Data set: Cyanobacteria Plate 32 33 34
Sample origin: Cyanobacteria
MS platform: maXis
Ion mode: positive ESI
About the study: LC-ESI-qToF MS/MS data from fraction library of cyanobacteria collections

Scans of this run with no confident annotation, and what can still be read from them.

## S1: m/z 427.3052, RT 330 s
103.0529 <6%>, 107.0846 <7%> = C8H11+, 121.0648 <26%> = C8H9O+, 133.0874 <19%>, 147.0802 <18%> = C10H11O+, 165.0893 <24%>, 177.1122 <17%>, 209.1165 <23%> = C12H17O3+, 233.1862 <15%>, 277.2152 <14%> = C18H29O2+ (*CCOCCOc1ccc(C(C)(C)CC(C)(C)C)cc1), 278.2222 <7%>, 315.1799 <100%> = C16H27O6+ (*c1ccc(OCCOCCOCCOCCOCCO)cc1), 316.1832 <27%>, 427.3043 <35%> = C24H43O6+ (precursor)
Interpretation: [M+H]+ of C24H42O6, probably CC(C)(C)CC(C)(C)c1ccc(OCCOCCOCCOCCOCCO)cc1. Class: Benzene and substituted derivatives. Estimated probability 0.71.
Chance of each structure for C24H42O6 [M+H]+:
- CC(C)(C)CC(C)(C)c1ccc(OCCOCCOCCOCCOCCO)cc1 (0.71)
- something else (0.29)

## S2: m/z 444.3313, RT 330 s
121.0643 <10%> = C8H9O+, 133.0877 <5%>, 147.0797 <9%> = C10H11O+, 165.0911 <6%> = C10H13O2+, 177.1128 <4%>, 209.1178 <8%> = C12H17O3+, 233.1873 <14%>, 277.2143 <8%>, 315.1802 <100%> = C16H27O6+ (*c1ccc(OCCOCCOCCOCCOCCO)cc1), 316.1816 <16%>, 427.3057 <67%> = C24H43O6+ (loss of NH3), 428.3077 <21%>, 429.3104 <7%>, 444.3311 <20%> = C24H46NO6+ (precursor)
Interpretation: [M+NH4]+ of C24H42O6, probably CC(C)(C)CC(C)(C)c1ccc(OCCOCCOCCOCCOCCO)cc1. Class: Benzene and substituted derivatives. Estimated probability 0.74.
Chance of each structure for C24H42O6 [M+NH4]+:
- CC(C)(C)CC(C)(C)c1ccc(OCCOCCOCCOCCOCCO)cc1 (0.74)
- CCCCCC(C)(C)c1ccc(OCCOCCOCCOCCOCCO)cc1 (0.05)
- something else (0.21)

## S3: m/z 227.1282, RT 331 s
91.0559 <6%>, 93.0695 <10%> = C7H9+, 103.0535 <8%> = C8H7+, 121.0650 <100%> = C8H9O+, 122.0687 <14%>, 139.0778 <5%>, 147.0827 <10%>, 165.0922 <26%>, 166.0894 <6%>, 207.1084 <9%>, 207.1445 <4%>, 227.1247 <6%>
Interpretation: C12H19O4+; most likely C12H18O4 as [M+H]+. No structure assigned. A better scan would help confirm this. Estimated probability 0.71.

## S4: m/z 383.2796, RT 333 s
121.0658 <10%> = C8H9O+, 133.0861 <5%>, 159.1158 <2%>, 165.0910 <12%> = C10H13O2+, 169.0987 <2%>, 177.1132 <4%>, 183.1017 <2%>, 209.1170 <5%> = C12H17O3+, 227.1252 <3%>, 233.1887 <6%> = C16H25O+, 271.1543 <100%> = C14H23O5+, 272.1576 <10%>, 277.2168 <4%> = C18H29O2+, 383.2798 <6%> = C22H39O5+ (precursor)
Interpretation: [M+H]+ of C22H38O5; best candidate, uncertain: Triton X-45(n=4), CC(C)(C)CC(C)(C)c1ccc(OCCOCCOCCOCCO)cc1. Estimated probability 0.69.
Chance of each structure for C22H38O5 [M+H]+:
- Triton X-45(n=4), CC(C)(C)CC(C)(C)c1ccc(OCCOCCOCCOCCO)cc1 (0.69)
- CCCCCC(C)(C)c1ccc(OCCOCCOCCOCCO)cc1 (0.04)
- something else (0.27)

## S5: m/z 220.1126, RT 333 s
93.0548 <1%>, 115.0541 <8%> = C9H7+, 116.0595 <3%>, 128.0615 <5%>, 142.0654 <2%>, 143.0732 <62%> = C10H9N+•, 144.0767 <7%>, 202.0781 <3%>, 203.0854 <3%> = C16H11+ (loss of NH3), 204.0826 <1%>, 218.0923 <2%>, 220.1124 <100%> = C16H14N+ (precursor)
Interpretation: [M+H]+ of C16H13N; best candidate, uncertain: N-Phenyl-1-naphthylamine, c1ccc(Nc2cccc3ccccc23)cc1. Class: Naphthalenes. Estimated probability 0.58.
Chance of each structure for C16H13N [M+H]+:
- N-Phenyl-1-naphthylamine, c1ccc(Nc2cccc3ccccc23)cc1 (0.58)
- N-Phenyl-2-naphthylamine, c1ccc(Nc2ccc3ccccc3c2)cc1 (0.28)
- C1=CC(=CNc2ccc3ccccc3c2)C=C1 (0.04)
- something else (0.10)

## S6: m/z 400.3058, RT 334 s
121.0647 <15%> = C8H9O+, 133.0866 <4%>, 165.0918 <15%> = C10H13O2+, 209.1172 <4%>, 227.1270 <25%> = C12H19O4+, 228.1312 <4%>, 271.1537 <100%> = C14H23O5+, 272.1567 <15%>, 273.1613 <3%>, 296.2950 <6%> = C19H38NO+, 383.2779 <30%> = C22H39O5+ (loss of NH3), 383.3210 <3%>, 384.2835 <4%>, 400.3047 <3%> = C22H42NO5+ (precursor)
Interpretation: [M+NH4]+ of C22H38O5; best candidate, uncertain: Triton X-45(n=4), CC(C)(C)CC(C)(C)c1ccc(OCCOCCOCCOCCO)cc1. Estimated probability 0.66.
Chance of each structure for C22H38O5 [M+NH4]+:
- Triton X-45(n=4), CC(C)(C)CC(C)(C)c1ccc(OCCOCCOCCOCCO)cc1 (0.66)
- CCCCCC(C)(C)c1ccc(OCCOCCOCCOCCO)cc1 (0.03)
- something else (0.31)

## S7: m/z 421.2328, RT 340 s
107.0469 <11%>, 135.0793 <25%> = C9H11O+, 149.0600 <11%> = C9H9O2+, 241.1247 <5%>, 284.1353 <6%>, 321.1457 <7%> = C12H27NaO6P+, 322.1570 <5%>, 419.2207 <9%>, 421.2327 <100%> = C18H39NaO7P+ (precursor)
Interpretation: [M+Na]+ of C18H39O7P; best candidate, uncertain: Tri(butoxyethyl)phosphate, CCCCOCCOP(=O)(OCCOCCCC)OCCOCCCC. A better scan would help confirm this. Estimated probability 0.64.
Chance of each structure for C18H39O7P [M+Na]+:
- Tri(butoxyethyl)phosphate, CCCCOCCOP(=O)(OCCOCCCC)OCCOCCCC (0.75)
- something else (0.25)

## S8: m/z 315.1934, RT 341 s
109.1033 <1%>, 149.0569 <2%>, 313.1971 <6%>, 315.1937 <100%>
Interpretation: Ion formula probably C18H28NaO3+. This ion alone may not settle the call.

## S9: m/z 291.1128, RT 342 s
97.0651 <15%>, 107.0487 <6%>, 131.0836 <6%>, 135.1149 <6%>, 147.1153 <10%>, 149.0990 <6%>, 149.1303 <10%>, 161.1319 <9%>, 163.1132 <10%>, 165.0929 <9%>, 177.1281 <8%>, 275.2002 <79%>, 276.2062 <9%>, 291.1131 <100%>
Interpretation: Ion formula probably C15H21ClNaO2+. This ion alone may not settle the call.

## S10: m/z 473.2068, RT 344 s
135.0796 <26%> = C9H11O+, 159.0788 <8%> = C9H12NaO+, 173.0959 <8%> = C12H13O+, 191.1052 <59%> = C10H16NaO2+, 229.0794 <9%>, 230.0811 <6%>, 309.2062 <9%> = C18H29O4+, 323.1611 <11%>, 359.2114 <9%>, 409.3476 <7%>, 437.2258 <22%>, 470.2877 <7%>, 471.3387 <7%>, 473.2062 <100%> = C25H35ClNaO5+ (precursor)
Interpretation: [M+Na]+ of C25H35ClO5; a weak lead is CCCCOCC(O)COc1ccc(C(C)(C)c2ccc(OCC(O)CCl)cc2)cc1 or something close to it. Class: Benzene and substituted derivatives. Estimated probability 0.51.
Chance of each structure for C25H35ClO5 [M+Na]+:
- CCCCOCC(O)COc1ccc(C(C)(C)c2ccc(OCC(O)CCl)cc2)cc1 (0.43)
- something else (0.57)

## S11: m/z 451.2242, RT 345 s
107.0495 <15%> = C7H7O+, 135.0804 <79%> = C9H11O+, 136.0843 <6%>, 173.0979 <3%>, 191.1039 <3%>, 209.1177 <4%>, 227.0839 <100%>, 228.0863 <21%>, 229.0793 <32%> = C15H14Cl+, 230.0831 <9%>, 265.1823 <8%>, 359.1400 <4%>, 361.1417 <3%>, 449.2874 <17%>
Interpretation: C25H36ClO5+; most likely C25H35ClO5 as [M+H]+. No structure assigned. Class: Benzene and substituted derivatives. Estimated probability 0.94.
Chance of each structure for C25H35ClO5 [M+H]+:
- CCCCOCC(O)COc1ccc(C(C)(C)c2ccc(OCC(O)CCl)cc2)cc1 (0.30)
- something else (0.70)

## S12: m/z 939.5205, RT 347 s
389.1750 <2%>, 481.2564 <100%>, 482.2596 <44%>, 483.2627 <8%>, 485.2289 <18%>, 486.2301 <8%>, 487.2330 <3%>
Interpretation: Ion formula probably C54H76NaO12+. This ion alone may not settle the call. Estimated probability 0.61.

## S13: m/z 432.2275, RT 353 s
135.0804 <4%> = C9H11O+, 157.0970 <7%>, 396.2492 <6%> = C23H35NNaO3+ (loss of HCl), 432.2264 <100%> = C23H36ClNNaO3+ (precursor)
Interpretation: C23H36ClNNaO3+; most likely C23H36ClNO3 as [M+Na]+. No structure assigned. This ion alone may not settle the call. Estimated probability 0.72.

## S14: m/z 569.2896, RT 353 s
107.0490 <17%> = C7H7O+, 121.0626 <3%>, 133.0656 <3%>, 135.0806 <100%> = C9H11O+, 136.0847 <9%>, 147.0805 <3%>, 161.0977 <3%>, 173.0943 <9%>, 191.1071 <4%> = C12H15O2+, 285.1493 <12%> = C18H21O3+, 325.1785 <24%> = C21H25O3+, 326.1843 <6%>, 419.2302 <3%>, 569.2922 <59%> = C36H41O6+ (precursor)
Interpretation: [M+H]+ of C36H40O6; a weak lead is CC(C)(c1ccc(O)cc1)c1ccc(OCC(O)COc2ccc(C(C)(C)c3ccc(OCC4CO4)cc3)cc2)cc1 or something close to it. Class: Benzene and substituted derivatives. Estimated probability 0.51.
Chance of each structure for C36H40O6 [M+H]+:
- CC1(C)c2ccc(cc2)OCC(O)COc2ccc(cc2)C(C)(C)c2ccc(cc2)OCC(O)COc2ccc1cc2 (0.30)
- CC(C)(c1ccc(O)cc1)c1ccc(OCC(O)COc2ccc(C(C)(C)c3ccc(OCC4CO4)cc3)cc2)cc1 (0.25)
- something else (0.45)

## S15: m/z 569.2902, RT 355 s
107.0496 <15%> = C7H7O+, 121.0644 <6%> = C8H9O+, 133.0632 <7%>, 134.0676 <3%>, 135.0806 <100%> = C9H11O+, 136.0852 <14%>, 145.0633 <3%>, 147.0812 <4%>, 161.0967 <4%> = C11H13O+, 173.0948 <10%>, 191.1083 <3%>, 285.1474 <15%> = C18H21O3+, 325.1798 <20%> = C21H25O3+, 569.2900 <54%> = C36H41O6+ (precursor)
Interpretation: [M+H]+ of C36H40O6; a weak lead is CC(C)(c1ccc(O)cc1)c1ccc(OCC(O)COc2ccc(C(C)(C)c3ccc(OCC4CO4)cc3)cc2)cc1 or something close to it. Class: Benzene and substituted derivatives. Estimated probability 0.51.
Chance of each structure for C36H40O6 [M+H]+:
- CC1(C)c2ccc(cc2)OCC(O)COc2ccc(cc2)C(C)(C)c2ccc(cc2)OCC(O)COc2ccc1cc2 (0.30)
- CC(C)(c1ccc(O)cc1)c1ccc(OCC(O)COc2ccc(C(C)(C)c3ccc(OCC4CO4)cc3)cc2)cc1 (0.25)
- something else (0.45)

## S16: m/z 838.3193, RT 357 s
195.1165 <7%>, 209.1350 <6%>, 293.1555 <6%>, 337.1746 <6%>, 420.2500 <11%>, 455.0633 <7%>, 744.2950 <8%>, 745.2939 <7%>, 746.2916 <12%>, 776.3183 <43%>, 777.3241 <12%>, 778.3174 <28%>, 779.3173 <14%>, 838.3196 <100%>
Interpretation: No annotation.

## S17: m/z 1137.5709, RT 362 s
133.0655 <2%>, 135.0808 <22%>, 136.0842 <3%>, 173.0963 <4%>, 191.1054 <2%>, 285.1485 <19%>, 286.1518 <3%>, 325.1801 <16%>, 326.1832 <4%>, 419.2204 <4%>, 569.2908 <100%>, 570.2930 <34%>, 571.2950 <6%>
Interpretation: Ion formula C72H81O12+; adduct and structure open. This ion alone may not settle the call. Much of the strong signal is not assigned to this ion.

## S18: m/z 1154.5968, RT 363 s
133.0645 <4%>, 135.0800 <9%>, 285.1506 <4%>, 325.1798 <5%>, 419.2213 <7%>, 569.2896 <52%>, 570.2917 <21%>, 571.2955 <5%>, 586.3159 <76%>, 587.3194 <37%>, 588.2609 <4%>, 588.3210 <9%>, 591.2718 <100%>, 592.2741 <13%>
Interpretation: Ion formula C72H84NO12+; adduct and structure open. This ion alone may not settle the call. Much of the strong signal is not assigned to this ion.

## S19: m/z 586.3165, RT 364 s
107.0496 <15%> = C7H7O+, 133.0665 <16%>, 135.0806 <100%> = C9H11O+, 136.0847 <7%>, 173.0950 <11%> = C12H13O+, 191.1048 <5%>, 285.1494 <11%> = C18H21O3+, 325.1770 <15%>, 419.2263 <8%>, 551.2762 <5%> = C36H39O5+ (loss of H2O + NH3), 569.2889 <68%> = C36H41O6+ (loss of NH3), 570.2919 <25%>, 571.2831 <8%>, 586.3149 <25%> = C36H44NO6+ (precursor)
Interpretation: Ion formula probably C36H44NO6+. This ion alone may not settle the call. Estimated probability 0.72.

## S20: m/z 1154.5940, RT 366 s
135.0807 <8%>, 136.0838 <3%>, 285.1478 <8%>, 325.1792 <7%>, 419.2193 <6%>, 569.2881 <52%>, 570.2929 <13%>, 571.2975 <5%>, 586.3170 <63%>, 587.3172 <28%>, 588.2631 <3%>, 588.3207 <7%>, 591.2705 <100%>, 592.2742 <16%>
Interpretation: Ion formula C72H84NO12+; adduct and structure open. This ion alone may not settle the call. Much of the strong signal is not assigned to this ion.

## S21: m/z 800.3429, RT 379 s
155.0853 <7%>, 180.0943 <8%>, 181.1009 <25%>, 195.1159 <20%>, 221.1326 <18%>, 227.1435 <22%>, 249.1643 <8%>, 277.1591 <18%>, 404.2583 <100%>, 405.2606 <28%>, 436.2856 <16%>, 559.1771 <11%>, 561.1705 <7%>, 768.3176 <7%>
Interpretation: Low-mass fragments fit 155.0853 C12H11+.

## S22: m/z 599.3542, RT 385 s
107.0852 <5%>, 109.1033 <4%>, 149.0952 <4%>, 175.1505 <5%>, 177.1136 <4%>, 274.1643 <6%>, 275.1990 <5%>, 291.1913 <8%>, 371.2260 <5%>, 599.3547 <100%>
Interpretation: Ion formula C33H52NaO8+; adduct and structure open. This ion alone may not settle the call.

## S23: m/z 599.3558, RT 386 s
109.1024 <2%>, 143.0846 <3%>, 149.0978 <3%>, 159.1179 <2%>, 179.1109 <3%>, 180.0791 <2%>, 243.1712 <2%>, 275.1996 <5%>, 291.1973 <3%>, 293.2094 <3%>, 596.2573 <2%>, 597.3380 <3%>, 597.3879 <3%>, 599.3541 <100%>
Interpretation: Ion formula C33H52NaO8+; adduct and structure open. This ion alone may not settle the call.

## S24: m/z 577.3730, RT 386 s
134.9209 <4%>, 135.0804 <42%> = C9H11O+, 136.0822 <10%>, 161.0982 <9%>, 173.0955 <20%> = C12H13O+, 175.1108 <7%> = C12H15O+, 191.1083 <7%>, 209.1188 <9%>, 253.1430 <18%> = C14H21O4+, 254.1423 <4%>, 309.2064 <100%> = C18H29O4+, 310.2089 <19%>, 311.2078 <8%> = C14H31O7+, 575.4104 <36%>
Interpretation: C33H53O8+; most likely C33H52O8 as [M+H]+. No structure assigned. Estimated probability 0.73.
Chance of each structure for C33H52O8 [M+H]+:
- CCCCOCCOCC(O)COc1ccc(C(C)(C)c2ccc(OCC(O)COCCOCCCC)cc2)cc1 (in silico) (0.17)
- something else (0.83)

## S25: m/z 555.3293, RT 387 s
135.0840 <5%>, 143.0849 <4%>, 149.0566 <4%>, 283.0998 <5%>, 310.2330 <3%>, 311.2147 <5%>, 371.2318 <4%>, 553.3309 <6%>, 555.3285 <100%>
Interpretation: Ion formula C31H48NaO7+; adduct and structure open. This ion alone may not settle the call.

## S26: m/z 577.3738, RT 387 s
135.0809 <55%> = C9H11O+, 136.0834 <5%>, 145.1004 <4%> = C11H13+, 173.0955 <29%> = C12H13O+, 175.1119 <10%> = C12H15O+, 191.1048 <10%>, 209.1184 <5%> = C12H17O3+, 235.1331 <5%> = C14H19O3+, 253.1454 <11%>, 305.1522 <4%>, 309.2062 <100%> = C18H29O4+, 310.2084 <22%>, 311.2094 <4%>, 575.4118 <12%>
Interpretation: C33H53O8+; most likely C33H52O8 as [M+H]+. No structure assigned. Estimated probability 0.75.
Chance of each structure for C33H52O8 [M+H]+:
- CCCCOCCOCC(O)COc1ccc(C(C)(C)c2ccc(OCC(O)COCCOCCCC)cc2)cc1 (in silico) (0.17)
- something else (0.83)

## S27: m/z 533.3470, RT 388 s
135.0804 <44%> = C9H11O+, 136.0837 <13%>, 158.0690 <4%>, 173.0953 <19%> = C12H13O+, 174.1001 <4%>, 175.1172 <4%>, 191.1050 <6%>, 209.1183 <17%> = C12H17O3+, 253.1440 <8%> = C14H21O4+, 265.1804 <100%> = C16H25O3+, 266.1801 <34%>, 309.2076 <25%> = C18H29O4+, 310.2046 <5%>, 531.3853 <46%>
Interpretation: [M+H]+ of C31H48O7; a weak lead is CCCCOCCOCC(O)COc1ccc(C(C)(C)c2ccc(OCC(O)COCCCC)cc2)cc1 or something close to it. Class: Benzene and substituted derivatives. Estimated probability 0.51.
Chance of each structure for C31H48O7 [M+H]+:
- CCCCOCCOCC(O)COc1ccc(C(C)(C)c2ccc(OCC(O)COCCCC)cc2)cc1 (0.35)
- CC(C)COCCOCC(O)COc1ccc(C(C)(C)c2ccc(OCC(O)COCC(C)C)cc2)cc1 (in silico) (0.03)
- something else (0.62)

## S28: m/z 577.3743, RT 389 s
107.0494 <3%>, 135.0807 <37%> = C9H11O+, 136.0834 <4%>, 173.0958 <21%> = C12H13O+, 174.0995 <3%>, 175.1112 <4%>, 191.1061 <6%> = C12H15O2+, 235.1330 <4%> = C14H19O3+, 253.1440 <12%> = C14H21O4+, 305.1526 <2%>, 309.2070 <100%> = C18H29O4+, 310.2095 <17%>, 311.2111 <3%>
Interpretation: Ion formula probably C33H53O8+. Estimated probability 0.79.

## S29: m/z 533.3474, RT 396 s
107.0496 <10%> = C7H7O+, 135.0806 <51%> = C9H11O+, 136.0846 <8%>, 161.0987 <8%>, 173.0990 <15%>, 191.1059 <7%> = C12H15O2+, 209.1180 <18%> = C12H17O3+, 221.1149 <8%>, 253.1441 <6%> = C14H21O4+, 265.1800 <100%> = C16H25O3+, 266.1832 <13%>, 309.2061 <11%> = C18H29O4+, 531.3359 <6%>, 531.3873 <53%>
Interpretation: [M+H]+ of C31H48O7; a weak lead is CCCCOCCOCC(O)COc1ccc(C(C)(C)c2ccc(OCC(O)COCCCC)cc2)cc1 or something close to it. Class: Benzene and substituted derivatives. Estimated probability 0.51.
Chance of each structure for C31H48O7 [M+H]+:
- CCCCOCCOCC(O)COc1ccc(C(C)(C)c2ccc(OCC(O)COCCCC)cc2)cc1 (0.35)
- CC(C)COCCOCC(O)COc1ccc(C(C)(C)c2ccc(OCC(O)COCC(C)C)cc2)cc1 (in silico) (0.03)
- something else (0.62)
